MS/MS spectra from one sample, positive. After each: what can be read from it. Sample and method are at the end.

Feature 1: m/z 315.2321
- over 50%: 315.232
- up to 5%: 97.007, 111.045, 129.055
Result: Ion formula C21H31O2+; adduct and structure open. This scan alone may not settle the call. Elutes at 211 s. CE 27.5.

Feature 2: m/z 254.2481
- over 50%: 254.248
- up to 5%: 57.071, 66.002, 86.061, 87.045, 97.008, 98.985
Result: Ion formula probably C16H32NO+. Elutes at 212 s. CE 27.5.

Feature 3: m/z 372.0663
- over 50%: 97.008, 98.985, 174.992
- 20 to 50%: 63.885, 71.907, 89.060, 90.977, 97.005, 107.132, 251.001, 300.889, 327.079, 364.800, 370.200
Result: Reads as inorganic or metal-containing ion. This scan alone may not settle the call. Confidence 0.78. The spectrum may be mixed. Elutes at 212 s. CE 27.5.

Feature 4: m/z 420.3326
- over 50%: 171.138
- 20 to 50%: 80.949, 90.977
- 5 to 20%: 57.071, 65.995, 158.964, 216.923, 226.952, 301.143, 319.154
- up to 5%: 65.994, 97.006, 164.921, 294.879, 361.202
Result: [M+NH4]+ of C22H42O6; best candidate, uncertain: Triethylene glycol bis(2-ethylhexanoate), CCCCC(CC)C(=O)OCCOCCOCCOC(=O)C(CC)CCCC. Confidence 0.57. Elutes at 212 s. CE 27.5.
Ranked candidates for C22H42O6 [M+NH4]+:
  Triethylene glycol bis(2-ethylhexanoate), CCCCC(CC)C(=O)OCCOCCOCCOC(=O)C(CC)CCCC 0.57
  CCCC(CCC)C(=O)OCCOCCOCCOC(=O)C(CCC)CCC (in silico) 0.04
  not listed 0.39
Peak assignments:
  171.138 = C10H19O2+
  57.071 = C4H9+

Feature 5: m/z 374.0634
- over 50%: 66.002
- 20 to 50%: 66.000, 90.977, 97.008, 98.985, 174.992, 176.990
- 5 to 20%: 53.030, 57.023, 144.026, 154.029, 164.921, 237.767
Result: Reads as inorganic or metal-containing ion. This scan alone may not settle the call. Confidence 0.78. The spectrum may be mixed. Elutes at 212 s. CE 27.5.

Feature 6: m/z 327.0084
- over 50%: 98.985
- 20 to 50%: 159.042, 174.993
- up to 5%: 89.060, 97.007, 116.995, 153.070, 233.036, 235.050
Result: Ion formula probably C9H19Cl3O4P+. Elutes at 213 s. CE 27.5.

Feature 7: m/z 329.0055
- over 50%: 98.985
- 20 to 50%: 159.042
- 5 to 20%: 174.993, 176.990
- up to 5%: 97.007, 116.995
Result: Ion formula probably C9H19Cl3O4P+. What was isolated is the M+2 isotope of that ion. Elutes at 213 s. CE 27.5.

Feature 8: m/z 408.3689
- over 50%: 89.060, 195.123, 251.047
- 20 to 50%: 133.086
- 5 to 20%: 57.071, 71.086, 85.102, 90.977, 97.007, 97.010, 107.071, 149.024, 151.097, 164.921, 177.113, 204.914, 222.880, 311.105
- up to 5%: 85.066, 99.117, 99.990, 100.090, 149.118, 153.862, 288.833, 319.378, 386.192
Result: Ion formula probably C22H50NO5+. The spectrum may be mixed. Elutes at 214 s. CE 27.5.

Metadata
Organism: Homo sapiens
MS platform: Thermo Q Exactive Orbitrap
This injection: treatment: adipogenic differentiation cocktail; strain: TERT-hWA; time: day 12; material: Adipocyte spheroids; method: ACN phase; reversed phase C18; positive mode; extract: ACN phase
Study: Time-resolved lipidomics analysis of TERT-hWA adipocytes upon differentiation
